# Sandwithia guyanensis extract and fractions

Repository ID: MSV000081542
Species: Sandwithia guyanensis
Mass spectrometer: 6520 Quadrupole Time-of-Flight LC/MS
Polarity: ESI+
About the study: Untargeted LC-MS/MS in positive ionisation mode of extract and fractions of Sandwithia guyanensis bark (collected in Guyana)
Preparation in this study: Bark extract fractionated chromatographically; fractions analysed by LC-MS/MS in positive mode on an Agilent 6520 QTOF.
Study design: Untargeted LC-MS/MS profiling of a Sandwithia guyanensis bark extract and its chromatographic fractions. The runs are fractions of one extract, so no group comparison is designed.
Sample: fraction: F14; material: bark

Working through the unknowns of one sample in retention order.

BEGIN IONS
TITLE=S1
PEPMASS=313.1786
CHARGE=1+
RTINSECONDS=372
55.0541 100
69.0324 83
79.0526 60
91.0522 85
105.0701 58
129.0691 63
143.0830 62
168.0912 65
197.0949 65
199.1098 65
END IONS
The ion is C20H25O3+.

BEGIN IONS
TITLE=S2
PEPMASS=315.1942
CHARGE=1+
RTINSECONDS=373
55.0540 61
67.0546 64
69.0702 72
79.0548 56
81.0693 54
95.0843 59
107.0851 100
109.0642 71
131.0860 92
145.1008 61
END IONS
Ion C20H27O3+, likely [M+H]+ of C20H26O3; structure open.
Assigned peaks: 55.0540 C4H7+ | 67.0546 C5H7+ | 69.0702 C5H9+ | 79.0548 C6H7+ | 81.0693 C6H9+ | 107.0851 C8H11+ | 109.0642 C7H9O+ | 131.0860 C10H11+ | 145.1008 C11H13+
Structure candidates for C20H26O3 [M+H]+, most likely first: 16% 4-Oxoretinoic acid, CC(C=CC1=C(C)C(=O)CCC1(C)C)=CC=CC(C)=CC(=O)O | 4% Taxodione, CC(C)C1=CC2=CC(=O)C3C(C)(C)CCCC3(C)C2=C(O)C1=O | 3% CC1=C(CCc2ccoc2)C2(C)CCCC(C)(C)C2=COC1=O | 77% none of these

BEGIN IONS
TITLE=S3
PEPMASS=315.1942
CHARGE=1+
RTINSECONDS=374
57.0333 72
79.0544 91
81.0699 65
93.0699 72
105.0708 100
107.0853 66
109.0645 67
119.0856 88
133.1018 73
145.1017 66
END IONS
Ion C20H27O3+, likely [M+H]+ of C20H26O3; structure open.
Assigned peaks: 57.0333 C3H5O+ | 79.0544 C6H7+ | 81.0699 C6H9+ | 93.0699 C7H9+ | 105.0708 C8H9+ | 107.0853 C8H11+ | 109.0645 C7H9O+ | 119.0856 C9H11+ | 133.1018 C10H13+ | 145.1017 C11H13+
Structure candidates for C20H26O3 [M+H]+, most likely first: 23% 4-Oxoretinoic acid, CC(C=CC1=C(C)C(=O)CCC1(C)C)=CC=CC(C)=CC(=O)O | 5% 4-Oxo-13-cis-retinoate, CC(C=CC1=C(C)CCC(=O)C1(C)C)=CC=CC(C)=CC(=O)O | 4% CC1=CC(=O)CC(C)(C)C1CCC(C=O)=CCCc1ccoc1 (in silico) | 3% CC1=CC(=O)CC2C1(C)CC(=O)C(C)C2(C)CCc1ccoc1 | 65% none of these

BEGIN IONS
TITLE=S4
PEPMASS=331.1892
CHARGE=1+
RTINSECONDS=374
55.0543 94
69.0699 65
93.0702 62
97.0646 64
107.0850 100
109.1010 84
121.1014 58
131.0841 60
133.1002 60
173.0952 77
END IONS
Ion C20H27O4+, likely [M+H]+ of C20H26O4; structure open.
Assigned peaks: 55.0543 C4H7+ | 69.0699 C5H9+ | 93.0702 C7H9+ | 97.0646 C6H9O+ | 107.0850 C8H11+ | 109.1010 C8H13+ | 121.1014 C9H13+ | 173.0952 C12H13O+

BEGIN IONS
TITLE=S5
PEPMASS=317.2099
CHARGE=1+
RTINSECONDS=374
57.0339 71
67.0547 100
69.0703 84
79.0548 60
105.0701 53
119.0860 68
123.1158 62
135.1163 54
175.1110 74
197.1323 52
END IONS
Ion C20H29O3+, likely [M+H]+ of C20H28O3; structure open.
Assigned peaks: 57.0339 C3H5O+ | 67.0547 C5H7+ | 69.0703 C5H9+ | 79.0548 C6H7+ | 105.0701 C8H9+ | 119.0860 C9H11+ | 135.1163 C10H15+ | 175.1110 C12H15O+ | 197.1323 C15H17+

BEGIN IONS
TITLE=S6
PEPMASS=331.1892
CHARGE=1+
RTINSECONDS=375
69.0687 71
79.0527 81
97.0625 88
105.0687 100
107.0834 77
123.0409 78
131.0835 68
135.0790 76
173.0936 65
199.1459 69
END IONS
Best ion formula, uncertain: C20H27O4+. Much of the strong signal is not assigned to this ion.

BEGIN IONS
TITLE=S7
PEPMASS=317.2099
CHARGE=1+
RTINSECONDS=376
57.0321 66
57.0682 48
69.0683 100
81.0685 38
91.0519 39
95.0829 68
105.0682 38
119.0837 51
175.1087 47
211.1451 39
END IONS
The ion is C20H29O3+. Much of the strong signal is not assigned to this ion.

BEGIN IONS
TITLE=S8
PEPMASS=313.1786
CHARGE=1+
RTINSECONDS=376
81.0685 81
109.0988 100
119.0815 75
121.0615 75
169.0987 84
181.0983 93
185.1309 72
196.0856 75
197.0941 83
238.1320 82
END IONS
The ion is C20H25O3+. This scan alone may not settle the call. Much of the strong signal is not assigned to this ion.

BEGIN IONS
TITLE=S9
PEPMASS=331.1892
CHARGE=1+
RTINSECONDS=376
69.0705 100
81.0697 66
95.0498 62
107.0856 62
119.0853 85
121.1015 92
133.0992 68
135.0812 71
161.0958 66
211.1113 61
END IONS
Ion C20H27O4+, likely [M+H]+ of C20H26O4; structure open.
Assigned peaks: 69.0705 C5H9+ | 81.0697 C6H9+ | 95.0498 C6H7O+ | 107.0856 C8H11+ | 119.0853 C9H11+ | 121.1015 C9H13+ | 135.0812 C9H11O+ | 161.0958 C11H13O+ | 211.1113 C15H15O+

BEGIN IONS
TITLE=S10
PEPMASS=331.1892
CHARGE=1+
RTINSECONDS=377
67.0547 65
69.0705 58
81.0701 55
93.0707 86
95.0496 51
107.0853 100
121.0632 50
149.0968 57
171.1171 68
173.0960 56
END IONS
Ion C20H27O4+, likely [M+H]+ of C20H26O4; structure open.
Assigned peaks: 67.0547 C5H7+ | 69.0705 C5H9+ | 81.0701 C6H9+ | 93.0707 C7H9+ | 95.0496 C6H7O+ | 107.0853 C8H11+ | 149.0968 C10H13O+ | 171.1171 C13H15+ | 173.0960 C12H13O+

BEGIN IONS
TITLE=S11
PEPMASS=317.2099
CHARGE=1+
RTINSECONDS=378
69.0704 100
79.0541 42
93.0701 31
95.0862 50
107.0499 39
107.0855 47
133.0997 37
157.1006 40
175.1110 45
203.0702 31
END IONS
Ion C20H29O3+, likely [M+H]+ of C20H28O3; structure open.
Assigned peaks: 69.0704 C5H9+ | 79.0541 C6H7+ | 93.0701 C7H9+ | 95.0862 C7H11+ | 107.0499 C7H7O+ | 107.0855 C8H11+ | 157.1006 C12H13+ | 175.1110 C12H15O+ | 203.0702 C12H11O3+
Structure candidates for C20H28O3 [M+H]+, most likely first: 30% hydroxyretinoate, CC(C=CC1=C(C)C(O)CCC1(C)C)=CC=CC(C)=CC(=O)O | 3% CC(C)=CCCC1C(=O)OCC2C(C=O)=CCC=C(C)CCC12 (in silico) | 67% none of these

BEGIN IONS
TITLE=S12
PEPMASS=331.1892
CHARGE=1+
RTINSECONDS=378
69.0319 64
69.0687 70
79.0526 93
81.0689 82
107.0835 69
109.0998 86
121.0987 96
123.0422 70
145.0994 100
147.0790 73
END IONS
The ion is C20H27O4+. Much of the strong signal is not assigned to this ion.

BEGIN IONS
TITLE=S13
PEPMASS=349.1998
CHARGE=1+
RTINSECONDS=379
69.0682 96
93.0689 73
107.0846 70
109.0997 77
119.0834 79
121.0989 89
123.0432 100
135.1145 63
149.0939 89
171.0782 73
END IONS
The ion is C20H29O5+. Much of the strong signal is not assigned to this ion.

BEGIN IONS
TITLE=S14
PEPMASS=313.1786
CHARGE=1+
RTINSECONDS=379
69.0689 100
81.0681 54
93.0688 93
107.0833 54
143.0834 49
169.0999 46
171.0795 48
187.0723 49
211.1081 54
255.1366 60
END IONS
The ion is C20H25O3+. This scan alone may not settle the call. Much of the strong signal is not assigned to this ion.

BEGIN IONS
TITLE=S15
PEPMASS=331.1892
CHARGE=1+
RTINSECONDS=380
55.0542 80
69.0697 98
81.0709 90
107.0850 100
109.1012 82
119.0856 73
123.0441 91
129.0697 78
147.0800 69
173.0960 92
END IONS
Ion C20H27O4+, likely [M+H]+ of C20H26O4; structure open.
Assigned peaks: 55.0542 C4H7+ | 69.0697 C5H9+ | 81.0709 C6H9+ | 107.0850 C8H11+ | 109.1012 C8H13+ | 119.0856 C9H11+ | 123.0441 C7H7O2+ | 129.0697 C10H9+ | 147.0800 C10H11O+ | 173.0960 C12H13O+

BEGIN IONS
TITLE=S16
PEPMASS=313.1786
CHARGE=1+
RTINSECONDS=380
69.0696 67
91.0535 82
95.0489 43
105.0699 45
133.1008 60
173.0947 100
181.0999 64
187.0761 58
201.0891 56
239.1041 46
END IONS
Best ion formula, uncertain: C20H25O3+.
Assigned peaks: 69.0696 C5H9+ | 91.0535 C7H7+ | 95.0489 C6H7O+ | 105.0699 C8H9+ | 133.1008 C10H13+ | 187.0761 C12H11O2+

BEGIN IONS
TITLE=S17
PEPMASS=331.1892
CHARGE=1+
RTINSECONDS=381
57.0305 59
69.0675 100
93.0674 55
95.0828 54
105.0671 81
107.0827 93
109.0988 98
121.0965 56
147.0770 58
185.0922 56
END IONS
Ion C20H27O4+, likely [M+H]+ of C20H26O4; structure open. Much of the strong signal is not assigned to this ion.

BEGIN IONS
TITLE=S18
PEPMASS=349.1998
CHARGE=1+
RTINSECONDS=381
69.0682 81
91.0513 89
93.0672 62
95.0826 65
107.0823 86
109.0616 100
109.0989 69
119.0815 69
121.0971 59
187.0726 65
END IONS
Ion C20H29O5+, likely [M+H]+ of C20H28O5; structure open. Much of the strong signal is not assigned to this ion.

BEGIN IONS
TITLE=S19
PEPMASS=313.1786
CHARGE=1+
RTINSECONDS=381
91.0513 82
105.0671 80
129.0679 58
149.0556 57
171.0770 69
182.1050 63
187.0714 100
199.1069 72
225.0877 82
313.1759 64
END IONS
No confident formula. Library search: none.

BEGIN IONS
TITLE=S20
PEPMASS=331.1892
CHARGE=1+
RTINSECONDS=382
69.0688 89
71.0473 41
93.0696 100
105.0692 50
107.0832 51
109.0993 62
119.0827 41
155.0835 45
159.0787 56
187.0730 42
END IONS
Ion C20H27O4+, likely [M+H]+ of C20H26O4; structure open. Much of the strong signal is not assigned to this ion.

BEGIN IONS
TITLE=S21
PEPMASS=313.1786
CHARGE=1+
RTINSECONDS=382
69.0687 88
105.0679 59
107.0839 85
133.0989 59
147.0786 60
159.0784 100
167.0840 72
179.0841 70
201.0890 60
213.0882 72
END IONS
The ion is C20H25O3+. Much of the strong signal is not assigned to this ion.

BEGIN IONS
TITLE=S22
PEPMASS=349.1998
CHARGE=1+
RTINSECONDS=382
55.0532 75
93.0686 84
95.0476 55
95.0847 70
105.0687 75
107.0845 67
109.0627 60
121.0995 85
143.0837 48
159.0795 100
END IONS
Ion C20H29O5+, likely [M+H]+ of C20H28O5; structure open.

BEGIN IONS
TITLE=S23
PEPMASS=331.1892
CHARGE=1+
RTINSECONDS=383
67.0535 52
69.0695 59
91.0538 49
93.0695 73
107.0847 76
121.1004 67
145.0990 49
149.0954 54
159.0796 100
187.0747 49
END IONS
Ion C20H27O4+, likely [M+H]+ of C20H26O4; structure open.
Assigned peaks: 67.0535 C5H7+ | 69.0695 C5H9+ | 91.0538 C7H7+ | 93.0695 C7H9+ | 107.0847 C8H11+ | 121.1004 C9H13+ | 149.0954 C10H13O+ | 159.0796 C11H11O+ | 187.0747 C12H11O2+

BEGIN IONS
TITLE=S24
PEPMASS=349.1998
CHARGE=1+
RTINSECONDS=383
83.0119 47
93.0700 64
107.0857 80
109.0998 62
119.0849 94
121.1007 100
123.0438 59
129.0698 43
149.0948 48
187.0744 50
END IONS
Ion C20H29O5+, likely [M+H]+ of C20H28O5; structure open.
Assigned peaks: 83.0119 C4H3O2+ | 93.0700 C7H9+ | 107.0857 C8H11+ | 119.0849 C9H11+ | 121.1007 C9H13+ | 123.0438 C7H7O2+ | 129.0698 C10H9+ | 187.0744 C12H11O2+

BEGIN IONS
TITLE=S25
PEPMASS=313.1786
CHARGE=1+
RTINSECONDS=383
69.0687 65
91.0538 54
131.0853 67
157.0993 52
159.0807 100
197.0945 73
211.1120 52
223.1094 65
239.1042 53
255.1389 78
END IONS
Ion C20H25O3+, likely [M+H]+ of C20H24O3; structure open.

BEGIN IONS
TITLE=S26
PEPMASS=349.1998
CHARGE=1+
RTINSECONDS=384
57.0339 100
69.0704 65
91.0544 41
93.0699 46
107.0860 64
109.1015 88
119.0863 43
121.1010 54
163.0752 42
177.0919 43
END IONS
Ion C20H29O5+, likely [M+H]+ of C20H28O5; structure open.
Assigned peaks: 57.0339 C3H5O+ | 69.0704 C5H9+ | 91.0544 C7H7+ | 93.0699 C7H9+ | 107.0860 C8H11+ | 109.1015 C8H13+ | 119.0863 C9H11+ | 121.1010 C9H13+ | 163.0752 C10H11O2+ | 177.0919 C11H13O2+

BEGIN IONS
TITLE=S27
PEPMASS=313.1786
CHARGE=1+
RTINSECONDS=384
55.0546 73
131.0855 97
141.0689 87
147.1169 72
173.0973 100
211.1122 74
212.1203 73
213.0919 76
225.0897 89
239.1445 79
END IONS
The ion is C20H25O3+.
Assigned peaks: 55.0546 C4H7+ | 131.0855 C10H11+ | 147.1169 C11H15+ | 211.1122 C15H15O+ | 212.1203 C15H16O+• | 213.0919 C14H13O2+

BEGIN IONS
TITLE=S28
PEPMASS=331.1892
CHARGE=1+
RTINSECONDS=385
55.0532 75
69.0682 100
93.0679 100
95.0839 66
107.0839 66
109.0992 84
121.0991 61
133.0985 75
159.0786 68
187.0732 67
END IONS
The ion is C20H27O4+. Much of the strong signal is not assigned to this ion.

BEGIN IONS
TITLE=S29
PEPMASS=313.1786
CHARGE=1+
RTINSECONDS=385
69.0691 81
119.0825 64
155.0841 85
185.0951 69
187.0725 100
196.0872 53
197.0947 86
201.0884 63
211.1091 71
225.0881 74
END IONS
Best ion formula, uncertain: C20H25O3+. Much of the strong signal is not assigned to this ion.

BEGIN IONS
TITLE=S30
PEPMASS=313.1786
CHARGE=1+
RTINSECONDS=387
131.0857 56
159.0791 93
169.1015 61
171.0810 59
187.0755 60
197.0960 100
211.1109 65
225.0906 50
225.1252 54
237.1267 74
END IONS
Ion C20H25O3+, likely [M+H]+ of C20H24O3; structure open.
Assigned peaks: 131.0857 C10H11+ | 169.1015 C13H13+ | 171.0810 C12H11O+ | 187.0755 C12H11O2+ | 197.0960 C14H13O+ | 211.1109 C15H15O+ | 225.0906 C15H13O2+ (loss of C5H12O) | 237.1267 C17H17O+ (loss of C3H8O2)

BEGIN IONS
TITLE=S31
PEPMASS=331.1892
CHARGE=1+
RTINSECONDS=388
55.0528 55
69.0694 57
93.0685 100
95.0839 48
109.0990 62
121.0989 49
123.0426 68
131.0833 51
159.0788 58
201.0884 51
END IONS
The ion is C20H27O4+. Much of the strong signal is not assigned to this ion.

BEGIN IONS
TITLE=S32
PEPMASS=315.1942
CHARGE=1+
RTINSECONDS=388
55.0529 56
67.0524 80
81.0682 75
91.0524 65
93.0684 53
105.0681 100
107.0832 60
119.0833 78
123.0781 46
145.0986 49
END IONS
The ion is C20H27O3+. Much of the strong signal is not assigned to this ion.

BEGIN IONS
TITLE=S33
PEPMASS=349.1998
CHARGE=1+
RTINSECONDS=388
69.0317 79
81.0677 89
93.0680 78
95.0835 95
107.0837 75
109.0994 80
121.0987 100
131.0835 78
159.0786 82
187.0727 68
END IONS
Ion C20H29O5+, likely [M+H]+ of C20H28O5; structure open. Much of the strong signal is not assigned to this ion.

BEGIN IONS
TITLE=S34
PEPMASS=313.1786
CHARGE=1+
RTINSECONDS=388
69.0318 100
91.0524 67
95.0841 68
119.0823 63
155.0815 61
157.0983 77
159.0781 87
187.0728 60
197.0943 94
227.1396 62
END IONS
The ion is C20H25O3+. Much of the strong signal is not assigned to this ion.
